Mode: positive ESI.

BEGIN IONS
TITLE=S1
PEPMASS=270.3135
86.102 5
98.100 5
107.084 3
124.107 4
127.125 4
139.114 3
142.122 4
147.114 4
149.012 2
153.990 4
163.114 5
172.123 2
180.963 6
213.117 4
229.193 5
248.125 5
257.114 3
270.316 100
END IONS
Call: Best ion formula, uncertain: C18H40N+. A better scan would help confirm this. tR 9.0 min.

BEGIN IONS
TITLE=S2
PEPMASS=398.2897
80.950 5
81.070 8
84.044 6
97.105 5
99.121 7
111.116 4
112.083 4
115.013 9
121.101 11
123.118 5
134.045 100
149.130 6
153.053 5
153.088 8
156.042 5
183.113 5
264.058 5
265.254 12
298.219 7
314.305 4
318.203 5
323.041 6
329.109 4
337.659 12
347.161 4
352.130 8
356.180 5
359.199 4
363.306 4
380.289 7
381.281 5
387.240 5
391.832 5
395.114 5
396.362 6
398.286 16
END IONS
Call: Likely formula C22H39NO5 ([M+H]+, ion C22H40NO5+). Likely class: Carboxylic acids and derivatives. Confidence 0.80. tR 9.0 min.
Assigned peaks: 81.070 C6H9+; 84.044 C4H6NO+; 121.101 C9H13+; 134.045 C4H8NO4+; 149.130 C11H17+; 153.053 C8H9O3+; 156.042 C10H6NO+; 265.254 C18H33O+; 314.305 C19H40NO2+; 318.203 C19H28NO3+; 398.286 C22H40NO5+ (precursor)

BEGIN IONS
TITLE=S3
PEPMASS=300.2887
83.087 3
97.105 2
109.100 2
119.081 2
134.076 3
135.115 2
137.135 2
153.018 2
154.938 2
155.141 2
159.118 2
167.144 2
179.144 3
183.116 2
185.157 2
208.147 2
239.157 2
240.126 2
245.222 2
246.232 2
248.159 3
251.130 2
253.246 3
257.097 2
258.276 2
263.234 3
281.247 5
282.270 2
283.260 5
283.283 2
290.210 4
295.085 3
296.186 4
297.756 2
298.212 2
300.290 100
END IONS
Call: Best ion formula, uncertain: C18H38NO2+. tR 9.0 min.

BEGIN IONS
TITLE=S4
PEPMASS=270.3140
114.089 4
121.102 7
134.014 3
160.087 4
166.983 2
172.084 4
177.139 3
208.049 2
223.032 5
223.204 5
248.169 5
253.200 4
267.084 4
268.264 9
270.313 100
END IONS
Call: Best ion formula, uncertain: C18H40N+. A better scan would help confirm this. tR 9.0 min.

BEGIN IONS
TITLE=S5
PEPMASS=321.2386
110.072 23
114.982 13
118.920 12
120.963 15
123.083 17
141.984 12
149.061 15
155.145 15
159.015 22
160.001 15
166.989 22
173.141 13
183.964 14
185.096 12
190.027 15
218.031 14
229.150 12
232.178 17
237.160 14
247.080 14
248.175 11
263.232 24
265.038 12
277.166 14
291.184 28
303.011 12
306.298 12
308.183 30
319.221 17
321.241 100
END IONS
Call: Best ion formula, uncertain: C20H33O3+. A better scan would help confirm this. Some main peaks are unassigned, so the spectrum may be mixed. tR 9.0 min.

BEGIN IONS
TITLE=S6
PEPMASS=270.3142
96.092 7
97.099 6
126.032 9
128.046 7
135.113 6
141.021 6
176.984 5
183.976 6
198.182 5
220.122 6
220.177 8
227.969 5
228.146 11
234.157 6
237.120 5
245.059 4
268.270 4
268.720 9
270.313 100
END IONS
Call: Best ion formula, uncertain: C18H40N+. A better scan would help confirm this. tR 9.0 min.

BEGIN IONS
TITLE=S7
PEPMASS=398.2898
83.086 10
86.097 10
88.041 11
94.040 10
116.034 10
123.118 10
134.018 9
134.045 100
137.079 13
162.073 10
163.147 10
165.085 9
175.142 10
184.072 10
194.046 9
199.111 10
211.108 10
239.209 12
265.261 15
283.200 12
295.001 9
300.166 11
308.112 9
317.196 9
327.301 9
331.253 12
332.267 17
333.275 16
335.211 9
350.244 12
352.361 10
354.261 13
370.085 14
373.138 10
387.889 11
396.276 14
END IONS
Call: Best ion formula, uncertain: C22H40NO5+. Confidence 0.56. tR 9.0 min.
Assigned peaks: 83.086 C6H11+; 86.097 C5H12N+; 116.034 C4H6NO3+; 134.045 C4H8NO4+; 137.079 C5H13O4+; 163.147 C12H19+; 199.111 C14H15O+; 354.261 C20H36NO4+

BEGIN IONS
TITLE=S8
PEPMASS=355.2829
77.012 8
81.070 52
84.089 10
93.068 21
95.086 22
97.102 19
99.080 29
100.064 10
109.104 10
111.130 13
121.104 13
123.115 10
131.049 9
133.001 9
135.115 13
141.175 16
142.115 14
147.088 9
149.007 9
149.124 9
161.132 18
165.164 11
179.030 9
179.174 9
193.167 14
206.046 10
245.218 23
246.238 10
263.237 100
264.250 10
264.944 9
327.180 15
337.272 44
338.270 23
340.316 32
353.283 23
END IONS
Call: Probably MG 18:2, C21H38O4, as [M+H]+. Confidence 0.75. tR 9.1 min.
Assigned peaks: 81.070 C6H9+; 93.068 C7H9+; 95.086 C7H11+; 99.080 C6H11O+; 123.115 C9H15+; 131.049 C9H7O+; 135.115 C10H15+; 161.132 C12H17+; 165.164 C12H21+; 263.237 C18H31O+; 337.272 C21H37O3+

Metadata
Species: Mus musculus
Acquired on: maXis
Health: no IgA
Antibiotics: none
Material: feces
Time: 2 months
Strain: C57Bl/6
Method: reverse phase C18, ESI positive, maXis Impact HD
Extract: ethanol-water (9:1)
Genotype: Iga knockout
Treatment: normal chow diet
Dataset: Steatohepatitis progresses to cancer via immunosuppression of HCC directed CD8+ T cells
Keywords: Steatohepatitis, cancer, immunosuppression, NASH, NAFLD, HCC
